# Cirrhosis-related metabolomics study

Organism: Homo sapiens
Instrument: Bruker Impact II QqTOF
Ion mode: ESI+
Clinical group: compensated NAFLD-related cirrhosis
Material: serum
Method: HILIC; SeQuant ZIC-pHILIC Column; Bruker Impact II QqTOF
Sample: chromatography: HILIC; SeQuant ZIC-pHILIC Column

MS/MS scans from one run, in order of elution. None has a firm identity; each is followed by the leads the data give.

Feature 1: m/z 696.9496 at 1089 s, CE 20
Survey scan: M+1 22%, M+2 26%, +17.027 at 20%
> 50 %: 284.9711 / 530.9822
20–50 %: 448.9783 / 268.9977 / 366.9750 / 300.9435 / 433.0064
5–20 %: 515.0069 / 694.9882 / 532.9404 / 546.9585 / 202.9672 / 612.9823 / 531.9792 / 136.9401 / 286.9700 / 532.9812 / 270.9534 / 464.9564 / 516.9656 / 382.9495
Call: Likely inorganic or metal-containing ion.

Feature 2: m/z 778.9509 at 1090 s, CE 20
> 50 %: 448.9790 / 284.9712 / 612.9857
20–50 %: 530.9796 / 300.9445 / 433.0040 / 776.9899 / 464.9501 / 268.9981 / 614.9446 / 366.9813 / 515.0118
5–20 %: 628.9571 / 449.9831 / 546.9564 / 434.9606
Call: Probably not a sample metabolite as such: salt cluster ion, C15H25O20PNa8K+.

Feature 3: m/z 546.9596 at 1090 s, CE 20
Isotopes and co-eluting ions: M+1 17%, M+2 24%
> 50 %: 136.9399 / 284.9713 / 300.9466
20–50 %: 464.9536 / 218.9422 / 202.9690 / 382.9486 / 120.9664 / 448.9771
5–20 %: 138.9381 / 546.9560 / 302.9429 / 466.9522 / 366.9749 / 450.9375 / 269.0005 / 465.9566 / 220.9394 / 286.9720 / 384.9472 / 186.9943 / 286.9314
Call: Likely inorganic or metal-containing ion.

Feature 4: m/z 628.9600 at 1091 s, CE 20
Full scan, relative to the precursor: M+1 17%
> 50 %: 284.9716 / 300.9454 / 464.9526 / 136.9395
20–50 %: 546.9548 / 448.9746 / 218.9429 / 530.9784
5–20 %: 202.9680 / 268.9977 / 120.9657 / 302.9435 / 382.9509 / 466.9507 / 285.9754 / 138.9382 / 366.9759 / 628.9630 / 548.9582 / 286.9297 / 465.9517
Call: Likely inorganic or metal-containing ion.

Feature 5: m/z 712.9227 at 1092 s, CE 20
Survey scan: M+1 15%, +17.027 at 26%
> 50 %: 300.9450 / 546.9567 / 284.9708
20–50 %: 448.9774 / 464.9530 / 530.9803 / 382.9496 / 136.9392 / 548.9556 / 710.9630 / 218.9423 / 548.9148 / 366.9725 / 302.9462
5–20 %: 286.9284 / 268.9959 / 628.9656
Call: Probably not a sample metabolite as such: salt cluster ion, C13H21O18SNa6K2+.

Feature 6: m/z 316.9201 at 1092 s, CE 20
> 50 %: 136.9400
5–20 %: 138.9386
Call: Probably not a sample metabolite as such: salt cluster ion, C4H9O8PNaK2+.

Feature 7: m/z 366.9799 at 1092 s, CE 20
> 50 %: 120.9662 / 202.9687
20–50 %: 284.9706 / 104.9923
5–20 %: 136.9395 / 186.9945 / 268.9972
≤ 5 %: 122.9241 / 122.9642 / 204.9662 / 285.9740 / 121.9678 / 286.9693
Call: Likely inorganic or metal-containing ion.

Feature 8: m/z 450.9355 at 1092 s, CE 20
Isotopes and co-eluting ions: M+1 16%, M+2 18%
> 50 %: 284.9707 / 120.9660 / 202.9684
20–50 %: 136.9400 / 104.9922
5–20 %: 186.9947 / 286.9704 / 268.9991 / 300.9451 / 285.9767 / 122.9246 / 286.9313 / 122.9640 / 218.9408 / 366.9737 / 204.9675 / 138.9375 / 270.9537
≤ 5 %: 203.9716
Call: Likely inorganic or metal-containing ion.

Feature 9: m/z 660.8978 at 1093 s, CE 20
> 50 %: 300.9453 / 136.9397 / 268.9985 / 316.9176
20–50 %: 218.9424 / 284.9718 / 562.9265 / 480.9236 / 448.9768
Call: Likely inorganic or metal-containing ion.

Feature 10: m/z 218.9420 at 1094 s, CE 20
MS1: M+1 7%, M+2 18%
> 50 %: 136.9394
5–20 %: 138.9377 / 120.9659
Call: Probably not a sample metabolite as such: salt cluster ion, C2H6O6PNaK+.

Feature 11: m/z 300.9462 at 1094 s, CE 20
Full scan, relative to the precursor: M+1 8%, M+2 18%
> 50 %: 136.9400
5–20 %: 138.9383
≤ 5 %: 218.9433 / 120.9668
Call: Likely inorganic or metal-containing ion.

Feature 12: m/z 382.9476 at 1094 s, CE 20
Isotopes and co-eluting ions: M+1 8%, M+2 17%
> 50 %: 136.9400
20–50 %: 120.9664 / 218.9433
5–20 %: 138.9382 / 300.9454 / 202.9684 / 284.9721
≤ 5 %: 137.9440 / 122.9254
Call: Likely inorganic or metal-containing ion.

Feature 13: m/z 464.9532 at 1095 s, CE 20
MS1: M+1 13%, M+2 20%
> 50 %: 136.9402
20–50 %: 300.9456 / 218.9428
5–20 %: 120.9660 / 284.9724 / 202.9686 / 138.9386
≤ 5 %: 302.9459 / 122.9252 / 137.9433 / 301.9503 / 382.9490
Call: Likely inorganic or metal-containing ion.

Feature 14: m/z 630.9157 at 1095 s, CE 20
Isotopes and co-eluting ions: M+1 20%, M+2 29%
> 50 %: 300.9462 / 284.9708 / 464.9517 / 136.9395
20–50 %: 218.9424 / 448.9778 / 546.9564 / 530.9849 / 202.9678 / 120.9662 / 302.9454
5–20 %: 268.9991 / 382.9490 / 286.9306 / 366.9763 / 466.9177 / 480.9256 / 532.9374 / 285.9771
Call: Likely inorganic or metal-containing ion.

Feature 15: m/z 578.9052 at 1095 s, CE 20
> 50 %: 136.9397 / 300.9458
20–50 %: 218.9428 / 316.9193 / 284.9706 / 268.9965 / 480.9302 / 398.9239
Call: Likely inorganic or metal-containing ion.

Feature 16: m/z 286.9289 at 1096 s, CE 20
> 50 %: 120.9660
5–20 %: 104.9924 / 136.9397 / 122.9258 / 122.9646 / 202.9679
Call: Likely inorganic or metal-containing ion.

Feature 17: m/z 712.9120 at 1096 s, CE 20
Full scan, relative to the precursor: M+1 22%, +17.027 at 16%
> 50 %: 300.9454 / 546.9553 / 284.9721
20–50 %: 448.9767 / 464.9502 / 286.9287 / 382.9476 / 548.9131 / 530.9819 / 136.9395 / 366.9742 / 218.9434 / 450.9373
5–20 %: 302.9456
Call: Probably not a sample metabolite as such: salt cluster ion, C13H22O18PNa6K2+.

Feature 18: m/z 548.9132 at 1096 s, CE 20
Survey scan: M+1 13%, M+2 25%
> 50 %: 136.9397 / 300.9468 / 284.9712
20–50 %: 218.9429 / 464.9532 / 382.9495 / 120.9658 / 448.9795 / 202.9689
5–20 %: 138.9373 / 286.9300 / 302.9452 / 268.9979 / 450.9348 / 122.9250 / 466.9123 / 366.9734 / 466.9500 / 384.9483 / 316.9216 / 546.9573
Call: Likely inorganic or metal-containing ion.

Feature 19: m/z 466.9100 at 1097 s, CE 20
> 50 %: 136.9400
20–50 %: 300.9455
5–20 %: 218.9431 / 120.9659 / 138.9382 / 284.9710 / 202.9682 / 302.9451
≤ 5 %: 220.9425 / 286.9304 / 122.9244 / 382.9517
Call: Likely inorganic or metal-containing ion.

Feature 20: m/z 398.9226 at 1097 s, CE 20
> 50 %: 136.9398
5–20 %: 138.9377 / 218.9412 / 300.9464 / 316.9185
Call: Likely inorganic or metal-containing ion.

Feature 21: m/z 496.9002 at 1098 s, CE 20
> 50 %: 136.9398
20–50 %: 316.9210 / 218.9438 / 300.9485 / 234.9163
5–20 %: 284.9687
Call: Likely inorganic or metal-containing ion.

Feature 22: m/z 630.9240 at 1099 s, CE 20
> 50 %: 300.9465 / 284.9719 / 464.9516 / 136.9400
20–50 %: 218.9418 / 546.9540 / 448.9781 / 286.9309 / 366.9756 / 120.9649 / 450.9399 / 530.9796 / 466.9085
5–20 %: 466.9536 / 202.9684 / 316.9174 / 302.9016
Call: Likely inorganic or metal-containing ion.
